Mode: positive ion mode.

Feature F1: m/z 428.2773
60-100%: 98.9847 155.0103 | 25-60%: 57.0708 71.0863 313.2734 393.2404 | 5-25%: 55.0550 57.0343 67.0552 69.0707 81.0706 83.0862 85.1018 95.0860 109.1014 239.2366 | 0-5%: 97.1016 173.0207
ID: Probably LPA 16:0, C19H39O7P, as [M+NH4]+. Confidence 0.77. CE 27.5.
Peak assignments: 393.2404 C19H38O6P+ (H2O + NH3 lost) | 239.2366 C16H31O+ | 173.0207 C3H10O6P+ | 155.0103 C3H8O5P+ | 109.1014 C8H13+ | 98.9847 H4O4P+ | 97.1016 C7H13+ | 95.0860 C7H11+ | 85.1018 C6H13+ | 83.0862 C6H11+ | 81.0706 C6H9+ | 71.0863 C5H11+ | 69.0707 C5H9+ | 67.0552 C5H7+ | 57.0708 C4H9+ | 57.0343 C3H5O+ | 55.0550 C4H7+

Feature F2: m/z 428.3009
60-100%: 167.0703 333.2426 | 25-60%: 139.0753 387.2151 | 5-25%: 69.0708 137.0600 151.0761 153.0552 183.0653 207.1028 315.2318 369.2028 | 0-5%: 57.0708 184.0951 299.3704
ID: Likely formula C23H38O6 ([M+NH4]+, ion C23H42NO6+). Confidence 0.84. CE 27.5.
Peak assignments: 333.2426 C21H33O3+ (C2H9NO3 lost) | 315.2318 C21H31O2+ | 183.0653 C9H11O4+ | 167.0703 C9H11O3+ | 153.0552 C8H9O3+ | 151.0761 C9H11O2+ | 139.0753 C8H11O2+ | 137.0600 C8H9O2+ | 69.0708 C5H9+ | 57.0708 C4H9+

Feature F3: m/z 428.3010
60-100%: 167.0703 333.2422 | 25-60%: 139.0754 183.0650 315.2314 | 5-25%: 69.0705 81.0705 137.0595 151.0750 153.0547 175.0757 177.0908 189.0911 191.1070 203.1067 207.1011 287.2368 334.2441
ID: Likely formula C23H38O6 ([M+NH4]+, ion C23H42NO6+). Confidence 0.84. CE 27.5.
Peak assignments: 333.2422 C21H33O3+ (C2H9NO3 lost) | 315.2314 C21H31O2+ | 287.2368 C20H31O+ | 207.1011 C12H15O3+ | 203.1067 C13H15O2+ | 191.1070 C12H15O2+ | 189.0911 C12H13O2+ | 183.0650 C9H11O4+ | 177.0908 C11H13O2+ | 175.0757 C11H11O2+ | 167.0703 C9H11O3+ | 153.0547 C8H9O3+ | 151.0750 C9H11O2+ | 139.0754 C8H11O2+ | 137.0595 C8H9O2+ | 81.0705 C6H9+ | 69.0705 C5H9+

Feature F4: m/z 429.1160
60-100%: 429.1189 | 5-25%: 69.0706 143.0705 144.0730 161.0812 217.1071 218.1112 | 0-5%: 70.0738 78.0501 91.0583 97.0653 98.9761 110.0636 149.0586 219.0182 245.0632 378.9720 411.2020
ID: Fragments with one fitting formula: 161.0812 C7H13O4+, 143.0705 C7H11O3+, 97.0653 C6H9O+. CE 27.5.

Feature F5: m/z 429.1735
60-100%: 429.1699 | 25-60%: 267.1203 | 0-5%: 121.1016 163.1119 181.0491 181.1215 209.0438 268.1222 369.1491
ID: Neutral losses: C6H10O5 to 267.1203. Fragments with one fitting formula: 163.1119 C11H15O+, 121.1016 C9H13+. CE 27.5.

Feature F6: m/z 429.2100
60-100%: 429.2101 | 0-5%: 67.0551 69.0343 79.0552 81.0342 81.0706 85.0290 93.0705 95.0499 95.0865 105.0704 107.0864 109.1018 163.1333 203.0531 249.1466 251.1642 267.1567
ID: Tentative composition C19H34NaO9+. Confidence 0.62. CE 27.5.
Peak assignments: 429.2101 C19H34NaO9+ precursor | 267.1567 C13H24NaO4+ | 251.1642 C15H23O3+ | 249.1466 C13H22NaO3+ | 203.0531 C6H12NaO6+ | 163.1333 C8H19O3+ | 109.1018 C8H13+ | 107.0864 C8H11+ | 105.0704 C8H9+ | 95.0865 C7H11+ | 95.0499 C6H7O+ | 93.0705 C7H9+ | 85.0290 C4H5O2+ | 81.0706 C6H9+ | 81.0342 C5H5O+ | 79.0552 C6H7+ | 69.0343 C4H5O+ | 67.0551 C5H7+

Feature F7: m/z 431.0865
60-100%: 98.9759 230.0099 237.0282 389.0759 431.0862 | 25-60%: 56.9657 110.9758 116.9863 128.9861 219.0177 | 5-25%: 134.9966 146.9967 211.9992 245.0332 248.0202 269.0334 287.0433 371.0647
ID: Probably not a sample metabolite as such: calcium adduct ion, CaC16H23O11+. Confidence 0.85. CE 27.5.

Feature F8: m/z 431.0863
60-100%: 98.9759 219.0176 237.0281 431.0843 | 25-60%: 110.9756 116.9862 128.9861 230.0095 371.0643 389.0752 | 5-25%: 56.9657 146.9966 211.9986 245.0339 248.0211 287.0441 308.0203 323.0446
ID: Probably not a sample metabolite as such: calcium adduct ion, CaC16H23O11+. Confidence 0.85. CE 27.5.

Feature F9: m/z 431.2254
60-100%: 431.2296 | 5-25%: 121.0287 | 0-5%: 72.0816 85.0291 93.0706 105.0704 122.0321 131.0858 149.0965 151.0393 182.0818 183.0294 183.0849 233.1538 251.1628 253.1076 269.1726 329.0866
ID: Neutral losses: C6H10O5 to 269.1726, C6H12O6 to 251.1628. Fragments with one fitting formula: 149.0965 C10H13O+, 131.0858 C10H11+, 105.0704 C8H9+. CE 27.5.

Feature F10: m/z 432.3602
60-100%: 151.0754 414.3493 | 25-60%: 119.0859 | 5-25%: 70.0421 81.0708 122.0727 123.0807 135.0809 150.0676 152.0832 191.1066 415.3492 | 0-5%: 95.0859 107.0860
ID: Neutral losses: H2O to 414.3493. Fragments with one fitting formula: 151.0754 C9H11O2+, 135.0809 C9H11O+, 123.0807 C8H11O+, 119.0859 C9H11+. Ranked ion formulas (unconfirmed): C24H51NO3P+ (76% of fragment height). CE 27.5.

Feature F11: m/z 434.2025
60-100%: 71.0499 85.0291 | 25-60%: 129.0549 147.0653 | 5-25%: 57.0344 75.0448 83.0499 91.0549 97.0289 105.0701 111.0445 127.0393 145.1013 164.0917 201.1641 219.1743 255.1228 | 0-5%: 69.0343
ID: [M+NH4]+ of C19H28O10; a weak lead is CC1OC(OC2C(OCc3ccccc3)OC(CO)C(O)C2O)C(O)C(O)C1O or something close to it. Confidence 0.52. CE 27.5.
Structure candidates for C19H28O10 [M+NH4]+, most likely first: hydrangeifolin I, CC1OC(OCC2OC(OCc3ccccc3)C(O)C(O)C2O)C(O)C(O)C1O: 15% | CC1OC(OC2C(OCc3ccccc3)OC(CO)C(O)C2O)C(O)C(O)C1O: 12% | something else: 73%
Peak assignments: 255.1228 C13H19O5+ | 219.1743 C15H23O+ | 201.1641 C15H21+ | 164.0917 C6H14NO4+ | 147.0653 C6H11O4+ | 145.1013 C11H13+ | 129.0549 C6H9O3+ | 127.0393 C6H7O3+ | 111.0445 C6H7O2+ | 105.0701 C8H9+ | 97.0289 C5H5O2+ | 91.0549 C7H7+ | 85.0291 C4H5O2+ | 83.0499 C5H7O+ | 75.0448 C3H7O2+ | 71.0499 C4H7O+ | 69.0343 C4H5O+ | 57.0344 C3H5O+

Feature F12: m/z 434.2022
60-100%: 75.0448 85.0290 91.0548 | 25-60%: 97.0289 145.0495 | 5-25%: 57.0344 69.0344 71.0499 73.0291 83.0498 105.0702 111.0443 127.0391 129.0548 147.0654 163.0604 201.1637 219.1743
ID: Likely formula C19H28O10 ([M+NH4]+, ion C19H32NO10+). Class: Organooxygen compounds. Confidence 1.00. CE 27.5.
Structure candidates for C19H28O10 [M+NH4]+, most likely first: CC1OC(OC2C(OCc3ccccc3)OC(CO)C(O)C2O)C(O)C(O)C1O: 6% | hydrangeifolin I, CC1OC(OCC2OC(OCc3ccccc3)C(O)C(O)C2O)C(O)C(O)C1O: 5% | something else: 89%
Peak assignments: 219.1743 C15H23O+ | 201.1637 C15H21+ | 163.0604 C6H11O5+ | 147.0654 C6H11O4+ | 145.0495 C6H9O4+ | 129.0548 C6H9O3+ | 127.0391 C6H7O3+ | 111.0443 C6H7O2+ | 105.0702 C8H9+ | 97.0289 C5H5O2+ | 91.0548 C7H7+ | 85.0290 C4H5O2+ | 83.0498 C5H7O+ | 75.0448 C3H7O2+ | 73.0291 C3H5O2+ | 71.0499 C4H7O+ | 69.0344 C4H5O+ | 57.0344 C3H5O+

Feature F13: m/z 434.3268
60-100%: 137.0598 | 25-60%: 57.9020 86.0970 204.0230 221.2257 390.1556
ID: Tentative composition C26H44NO4+. Confidence 0.82. CE 27.5.
Structure candidates for C26H43NO4 [M+H]+, most likely first: CCCCCCCCC1OC1CCCCCCCC(=O)NCc1ccc(O)c(OC)c1: 11% | N-[(4-hydroxy-3-methoxyphenyl)methyl]-12-oxooctadecanamide, CCCCCCC(=O)CCCCCCCCCCC(=O)NCc1ccc(O)c(OC)c1: 10% | CCCCCCC(O)CC=CCCCCCCCC(=O)NCc1ccc(O)c(OC)c1: 7% | COc1cc(CNC(=O)CCCCCCCC=CCCCCCCCCO)ccc1O (in silico): 5% | CCCCCCCCC=CC(O)CCCCCCC(=O)NCc1ccc(O)c(OC)c1 (in silico): 3% | something else: 64%
Peak assignments: 221.2257 C16H29+ | 137.0598 C8H9O2+ | 86.0970 C5H12N+

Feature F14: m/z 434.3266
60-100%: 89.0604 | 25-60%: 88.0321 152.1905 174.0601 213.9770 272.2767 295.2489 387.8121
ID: Composition C26H44NO4+; not identified further. Much of the strong signal is not assigned to this ion. CE 27.5.

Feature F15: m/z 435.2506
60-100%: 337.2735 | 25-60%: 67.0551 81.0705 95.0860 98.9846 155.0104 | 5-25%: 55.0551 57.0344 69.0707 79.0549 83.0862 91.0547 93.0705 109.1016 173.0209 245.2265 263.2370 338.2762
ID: Tentatively the lipid LPA 18:2 (C21H39O7P, [M+H]+). Confidence 0.51. CE 27.5.
Peak assignments: 337.2735 C21H37O3+ (H3PO4 lost) | 263.2370 C18H31O+ | 245.2265 C18H29+ | 173.0209 C3H10O6P+ | 155.0104 C3H8O5P+ | 109.1016 C8H13+ | 98.9846 H4O4P+ | 95.0860 C7H11+ | 93.0705 C7H9+ | 91.0547 C7H7+ | 83.0862 C6H11+ | 81.0705 C6H9+ | 79.0549 C6H7+ | 69.0707 C5H9+ | 67.0551 C5H7+ | 57.0344 C3H5O+ | 55.0551 C4H7+

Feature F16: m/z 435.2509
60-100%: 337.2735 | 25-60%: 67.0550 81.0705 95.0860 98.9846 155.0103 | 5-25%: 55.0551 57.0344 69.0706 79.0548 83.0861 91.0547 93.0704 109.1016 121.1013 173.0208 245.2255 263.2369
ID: Tentatively the lipid LPA 18:2 (C21H39O7P, [M+H]+). Confidence 0.51. CE 27.5.
Peak assignments: 337.2735 C21H37O3+ (H3PO4 lost) | 263.2369 C18H31O+ | 245.2255 C18H29+ | 173.0208 C3H10O6P+ | 155.0103 C3H8O5P+ | 121.1013 C9H13+ | 109.1016 C8H13+ | 98.9846 H4O4P+ | 95.0860 C7H11+ | 93.0704 C7H9+ | 91.0547 C7H7+ | 83.0861 C6H11+ | 81.0705 C6H9+ | 79.0548 C6H7+ | 69.0706 C5H9+ | 67.0550 C5H7+ | 57.0344 C3H5O+ | 55.0551 C4H7+

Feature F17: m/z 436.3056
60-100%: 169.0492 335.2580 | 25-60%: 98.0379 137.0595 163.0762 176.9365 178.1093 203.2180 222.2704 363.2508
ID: Tentative composition C25H42NO5+. Confidence 0.86. CE 27.5.
Peak assignments: 335.2580 C21H35O3+ | 169.0492 C8H9O4+ | 163.0762 C10H11O2+ | 137.0595 C8H9O2+

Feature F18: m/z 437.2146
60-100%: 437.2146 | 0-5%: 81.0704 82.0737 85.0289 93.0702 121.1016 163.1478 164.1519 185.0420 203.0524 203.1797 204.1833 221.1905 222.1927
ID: Likely formula C21H34O8 ([M+Na]+, ion C21H34NaO8+). Confidence 0.94. CE 27.5.
Peak assignments: 437.2146 C21H34NaO8+ precursor | 221.1905 C15H25O+ | 203.1797 C15H23+ | 203.0524 C6H12NaO6+ | 185.0420 C6H10NaO5+ | 163.1478 C12H19+ | 121.1016 C9H13+ | 93.0702 C7H9+ | 85.0289 C4H5O2+ | 81.0704 C6H9+

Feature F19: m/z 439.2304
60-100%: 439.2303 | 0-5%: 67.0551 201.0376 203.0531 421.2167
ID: Likely formula C21H36O8 ([M+Na]+, ion C21H36NaO8+). Confidence 0.74. CE 27.5.
Peak assignments: 439.2303 C21H36NaO8+ precursor | 203.0531 C6H12NaO6+ | 201.0376 C6H10NaO6+ | 67.0551 C5H7+

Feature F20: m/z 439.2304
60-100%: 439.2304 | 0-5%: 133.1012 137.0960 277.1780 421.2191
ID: Likely formula C21H36O8 ([M+Na]+, ion C21H36NaO8+). Confidence 0.72. CE 27.5.
Peak assignments: 439.2304 C21H36NaO8+ precursor | 421.2191 C21H34NaO7+ (H2O lost) | 277.1780 C15H26NaO3+ | 137.0960 C9H13O+ | 133.1012 C10H13+

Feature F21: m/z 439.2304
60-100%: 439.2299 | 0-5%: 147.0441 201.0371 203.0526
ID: Tentative composition C21H36NaO8+. Confidence 0.83. CE 27.5.
Structure candidates for C21H36O8 [M+Na]+, most likely first: C=CC(C)(O)CC(C=C(C)CCC(O)C(=C)C)OC1OC(CO)C(O)C(O)C1O: 15% | something else: 85%
Peak assignments: 439.2299 C21H36NaO8+ precursor | 203.0526 C6H12NaO6+ | 201.0371 C6H10NaO6+ | 147.0441 C9H7O2+

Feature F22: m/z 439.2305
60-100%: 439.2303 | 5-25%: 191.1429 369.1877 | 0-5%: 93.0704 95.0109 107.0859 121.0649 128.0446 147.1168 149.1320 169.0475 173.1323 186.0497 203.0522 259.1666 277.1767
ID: Likely formula C21H36O8 ([M+Na]+, ion C21H36NaO8+). Confidence 0.72. CE 27.5.
Structure candidates for C21H36O8 [M+Na]+, most likely first: C=CC(C)(O)CC=CC1(C)CCC(C(C)(C)OC2OC(CO)C(O)C(O)C2O)O1: 17% | C=CC(C)(CC=CC1(C)CCC(C(C)(C)O)O1)OC1OC(CO)C(O)C(O)C1O: 5% | CC(C)(OC1OC(CO)C(O)C(O)C1O)C1CCC23COC(C)(CCC2O)C3C1: 4% | something else: 74%
Peak assignments: 439.2303 C21H36NaO8+ precursor | 369.1877 C17H30NaO7+ (C4H6O lost) | 277.1767 C15H26NaO3+ | 259.1666 C15H24NaO2+ | 203.0522 C6H12NaO6+ | 191.1429 C13H19O+ | 173.1323 C13H17+ | 169.0475 C6H10NaO4+ | 149.1320 C11H17+ | 147.1168 C11H15+ | 121.0649 C8H9O+ | 107.0859 C8H11+ | 95.0109 C3H4NaO2+ | 93.0704 C7H9+

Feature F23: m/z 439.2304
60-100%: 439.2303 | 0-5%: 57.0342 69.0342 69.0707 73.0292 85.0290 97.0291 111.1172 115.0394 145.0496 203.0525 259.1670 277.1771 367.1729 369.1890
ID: Tentative composition C21H36NaO8+. Confidence 0.51. CE 27.5.
Peak assignments: 439.2303 C21H36NaO8+ precursor | 369.1890 C17H30NaO7+ (C4H6O lost) | 367.1729 C17H28NaO7+ (C4H8O lost) | 277.1771 C15H26NaO3+ | 259.1670 C15H24NaO2+ | 203.0525 C6H12NaO6+ | 145.0496 C6H9O4+ | 115.0394 C5H7O3+ | 111.1172 C8H15+ | 97.0291 C5H5O2+ | 85.0290 C4H5O2+ | 73.0292 C3H5O2+ | 69.0707 C5H9+ | 69.0342 C4H5O+ | 57.0342 C3H5O+

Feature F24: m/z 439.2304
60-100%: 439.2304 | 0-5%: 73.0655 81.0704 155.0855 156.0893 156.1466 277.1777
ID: Tentative composition C21H36NaO8+. Confidence 0.87. CE 27.5.
Peak assignments: 439.2304 C21H36NaO8+ precursor | 277.1777 C15H26NaO3+ | 155.0855 C12H11+ | 81.0704 C6H9+ | 73.0655 C4H9O+

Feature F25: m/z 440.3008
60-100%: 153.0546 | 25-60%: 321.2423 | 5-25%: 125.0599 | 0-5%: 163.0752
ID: Tentative composition C24H42NO6+. Confidence 0.88. CE 27.5.
Peak assignments: 321.2423 C20H33O3+ | 163.0752 C10H11O2+ | 153.0546 C8H9O3+ | 125.0599 C7H9O2+

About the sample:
Organism listed for the study: Ardisia japonica
Instrument: Q Exactive
Data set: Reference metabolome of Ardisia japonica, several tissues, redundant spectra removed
